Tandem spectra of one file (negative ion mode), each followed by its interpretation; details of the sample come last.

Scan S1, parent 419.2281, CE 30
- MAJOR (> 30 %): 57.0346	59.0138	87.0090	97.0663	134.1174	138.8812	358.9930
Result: Best ion formula, uncertain: C20H35O9-. A better scan would help confirm this. Confidence 0.69. RT = 1.3 min.
Annotated peaks: 57.0346 C3H5O-; 59.0138 C2H3O2-; 87.0090 C3H3O3-; 97.0663 C6H9O-

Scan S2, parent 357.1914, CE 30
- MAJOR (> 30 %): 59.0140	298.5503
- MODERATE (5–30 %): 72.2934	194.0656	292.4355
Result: The ion is C18H29O7-. A better scan would help confirm this. The spectrum may be mixed. RT = 1.4 min

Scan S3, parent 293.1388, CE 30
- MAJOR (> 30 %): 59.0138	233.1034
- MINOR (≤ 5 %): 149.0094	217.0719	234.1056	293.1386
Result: Best ion formula, uncertain: C16H21O5-. Confidence 0.54. The spectrum may be mixed. RT = 1.3 min.
Annotated peaks: 59.0138 C2H3O2-; 293.1386 precursor

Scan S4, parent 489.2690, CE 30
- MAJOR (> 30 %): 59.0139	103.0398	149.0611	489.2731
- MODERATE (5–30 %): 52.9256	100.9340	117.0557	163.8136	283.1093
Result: Formula candidates: C24H41O10-, score 0.21. The spectrum may be mixed. RT = 1.3 min

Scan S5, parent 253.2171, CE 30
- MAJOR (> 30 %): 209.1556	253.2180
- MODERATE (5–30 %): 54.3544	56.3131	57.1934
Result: C16H29O2-; most likely C16H30O2 as [M-H]-. No structure assigned. A better scan would help confirm this. Confidence 0.71. The spectrum may be mixed. RT = 1.4 min.
Annotated peaks: 209.1556 C13H21O2- (loss of C3H8); 253.2180 precursor

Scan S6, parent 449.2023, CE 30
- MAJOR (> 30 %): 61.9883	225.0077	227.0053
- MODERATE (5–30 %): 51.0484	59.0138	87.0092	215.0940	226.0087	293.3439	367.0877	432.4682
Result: Best ion formula, uncertain: C20H33O11-. This ion alone may not settle the call. Some main peaks are unassigned, so the spectrum may be mixed. The spectrum may be mixed. RT = 1.4 min

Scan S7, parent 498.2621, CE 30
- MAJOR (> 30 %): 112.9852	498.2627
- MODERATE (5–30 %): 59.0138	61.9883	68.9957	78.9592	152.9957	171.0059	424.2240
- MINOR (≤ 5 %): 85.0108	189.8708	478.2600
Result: Best ion formula, uncertain: C25H41NO7P-. Confidence 0.89. RT = 1.3 min.
Annotated peaks: 59.0138 C2H3O2-; 78.9592 O3P-; 152.9957 C3H6O5P-; 171.0059 C3H8O6P-; 498.2627 precursor

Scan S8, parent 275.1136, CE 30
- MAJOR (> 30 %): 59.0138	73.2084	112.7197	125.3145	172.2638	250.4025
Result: The ion is C12H19O7-. A better scan would help confirm this. The spectrum may be mixed. RT = 1.3 min

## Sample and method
Instrument: Thermo Orbitrap ID-X Tribrid
Run type: pooled QC
Method: negative mode lipidomics, C18
Run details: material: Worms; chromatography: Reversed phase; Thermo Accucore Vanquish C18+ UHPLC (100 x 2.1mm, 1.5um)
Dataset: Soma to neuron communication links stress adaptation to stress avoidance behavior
